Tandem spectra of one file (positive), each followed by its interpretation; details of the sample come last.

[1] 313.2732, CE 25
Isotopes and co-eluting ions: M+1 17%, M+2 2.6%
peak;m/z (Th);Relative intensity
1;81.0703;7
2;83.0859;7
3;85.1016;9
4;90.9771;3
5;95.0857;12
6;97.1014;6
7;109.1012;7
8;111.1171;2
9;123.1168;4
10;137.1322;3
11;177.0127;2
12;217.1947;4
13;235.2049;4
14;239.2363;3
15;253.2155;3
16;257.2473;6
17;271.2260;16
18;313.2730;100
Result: Likely the lipid MG 16:0 (C19H38O4, [M+H-H2O]+). Estimated probability 0.72. tR 21.1 min.
Peaks:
  81.0703 C6H9+
  83.0859 C6H11+
  85.1016 C6H13+
  95.0857 C7H11+
  97.1014 C7H13+
  109.1012 C8H13+
  111.1171 C8H15+
  123.1168 C9H15+ loss of C10H22O3
  137.1322 C10H17+ loss of C9H20O3
  217.1947 C16H25+ loss of C3H12O3
  235.2049 C16H27O+ loss of C3H10O2
  239.2363 C16H31O+ loss of C3H6O2
  253.2155 C16H29O2+ loss of C3H8O
  257.2473 C16H33O2+ loss of C3H4O
  271.2260 C16H31O3+ loss of C3H6
  313.2730 C19H37O3+ (precursor)

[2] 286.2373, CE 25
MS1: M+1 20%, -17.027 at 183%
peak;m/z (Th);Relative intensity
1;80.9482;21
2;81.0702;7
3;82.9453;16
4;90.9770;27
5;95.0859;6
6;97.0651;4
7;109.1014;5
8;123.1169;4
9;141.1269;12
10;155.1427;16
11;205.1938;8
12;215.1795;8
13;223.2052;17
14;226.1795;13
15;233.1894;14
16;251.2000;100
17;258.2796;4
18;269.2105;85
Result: C16H32NO3+; most likely C16H28O3 as [M+NH4]+. No structure assigned. Estimated probability 0.83. tR 21.1 min.
Peaks:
  81.0702 C6H9+
  95.0859 C7H11+ loss of C9H21NO3
  97.0651 C6H9O+ loss of C10H23NO2
  109.1014 C8H13+ loss of C8H19NO3
  123.1169 C9H15+ loss of C7H17NO3
  141.1269 C9H17O+ loss of C7H15NO2
  155.1427 C10H19O+ loss of C6H13NO2
  215.1795 C16H23+ loss of H9NO3
  223.2052 C15H27O+ loss of CH5NO2
  226.1795 C13H24NO2+ loss of C3H8O
  233.1894 C16H25O+ loss of 2 H2O + NH3
  251.2000 C16H27O2+ loss of H2O + NH3
  269.2105 C16H29O3+ loss of NH3

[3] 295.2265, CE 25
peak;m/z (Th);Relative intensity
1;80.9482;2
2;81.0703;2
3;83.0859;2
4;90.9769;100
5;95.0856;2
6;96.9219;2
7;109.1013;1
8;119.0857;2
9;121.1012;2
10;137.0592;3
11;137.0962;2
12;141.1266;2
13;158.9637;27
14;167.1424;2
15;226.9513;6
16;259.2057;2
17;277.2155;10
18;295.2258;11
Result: C18H31O3+; most likely C18H30O3 as [M+H]+. No structure assigned. Some main peaks are unassigned, so the spectrum may be mixed. The spectrum may be mixed. tR 21.1 min.

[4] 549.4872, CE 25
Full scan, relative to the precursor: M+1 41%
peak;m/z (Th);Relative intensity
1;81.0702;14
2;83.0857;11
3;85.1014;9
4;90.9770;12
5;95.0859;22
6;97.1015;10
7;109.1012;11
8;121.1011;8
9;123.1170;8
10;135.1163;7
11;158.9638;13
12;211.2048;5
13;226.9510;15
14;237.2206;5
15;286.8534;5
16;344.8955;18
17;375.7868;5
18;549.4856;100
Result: C35H65O4+; most likely C35H66O5 as [M+H-H2O]+. No structure assigned. Class: Glycerolipids. This scan alone may not settle the call. Estimated probability 0.78. tR 21.1 min.
Peaks:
  81.0702 C6H9+
  83.0857 C6H11+
  85.1014 C6H13+
  95.0859 C7H11+
  97.1015 C7H13+
  109.1012 C8H13+
  121.1011 C9H13+
  123.1170 C9H15+
  135.1163 C10H15+
  237.2206 C16H29O+
  549.4856 C35H65O4+ (precursor)

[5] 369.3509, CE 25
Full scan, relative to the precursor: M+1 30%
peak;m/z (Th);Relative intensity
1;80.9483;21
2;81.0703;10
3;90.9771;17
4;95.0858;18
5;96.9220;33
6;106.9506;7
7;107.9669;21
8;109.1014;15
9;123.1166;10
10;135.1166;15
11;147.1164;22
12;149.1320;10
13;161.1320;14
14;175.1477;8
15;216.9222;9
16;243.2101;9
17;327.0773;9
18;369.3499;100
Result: Ion formula C27H45+; adduct and structure open. Estimated probability 0.99. tR 21.1 min.
Peaks:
  81.0703 C6H9+
  95.0858 C7H11+
  109.1014 C8H13+
  123.1166 C9H15+
  135.1166 C10H15+
  147.1164 C11H15+
  149.1320 C11H17+
  161.1320 C12H17+
  175.1477 C13H19+ loss of C14H26
  243.2101 C18H27+ loss of C9H18
  369.3499 C27H45+ (precursor)
Structure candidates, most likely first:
  5-beta-cholestan-3-beta,6-beta-diol, CC(C)CCCC(C)C1CCC2C3CC(O)C4CC(O)CCC4(C)C3CCC12C as [M+H-2H2O]+ 7%
  Cholesterol, CC(C)CCCC(C)C1CCC2C3CC=C4CC(O)CCC4(C)C3CCC12C as [M+H-H2O]+ 5%
  not listed 88%

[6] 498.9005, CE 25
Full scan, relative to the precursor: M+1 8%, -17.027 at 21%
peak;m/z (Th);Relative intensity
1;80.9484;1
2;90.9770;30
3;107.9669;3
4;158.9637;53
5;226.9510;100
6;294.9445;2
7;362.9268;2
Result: Probably not a sample metabolite as such: salt cluster ion, C7H3O10F6Na6+. Estimated probability 0.96. tR 21.1 min.

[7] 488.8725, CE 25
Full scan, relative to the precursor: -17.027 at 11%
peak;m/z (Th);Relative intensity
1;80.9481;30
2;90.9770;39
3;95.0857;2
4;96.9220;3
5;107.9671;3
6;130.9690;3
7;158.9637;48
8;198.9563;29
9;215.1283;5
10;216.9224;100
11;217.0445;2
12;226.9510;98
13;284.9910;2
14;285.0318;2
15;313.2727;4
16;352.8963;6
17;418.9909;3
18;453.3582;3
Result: Likely inorganic or metal-containing ion. Estimated probability 0.80. tR 21.1 min.

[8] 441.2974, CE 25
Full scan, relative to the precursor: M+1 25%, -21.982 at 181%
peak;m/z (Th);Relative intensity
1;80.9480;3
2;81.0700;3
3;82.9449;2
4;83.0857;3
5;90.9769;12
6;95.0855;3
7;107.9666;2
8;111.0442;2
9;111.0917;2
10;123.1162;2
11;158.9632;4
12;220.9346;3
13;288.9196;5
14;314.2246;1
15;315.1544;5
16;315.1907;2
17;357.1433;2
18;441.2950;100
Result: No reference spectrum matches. Formula: undetermined. By mass alone: 111.0917 C6H11N2+, 111.0442 C6H7O2+, 95.0855 C7H11+, 83.0857 C6H11+, 81.0700 C6H9+. tR 21.1 min.

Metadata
Organism or sample type: Homo sapiens
MS platform: ABI Sciex 6600 TripleTOF
Genotype: circLARP2 knockout
Material: Cultured cells
Strain: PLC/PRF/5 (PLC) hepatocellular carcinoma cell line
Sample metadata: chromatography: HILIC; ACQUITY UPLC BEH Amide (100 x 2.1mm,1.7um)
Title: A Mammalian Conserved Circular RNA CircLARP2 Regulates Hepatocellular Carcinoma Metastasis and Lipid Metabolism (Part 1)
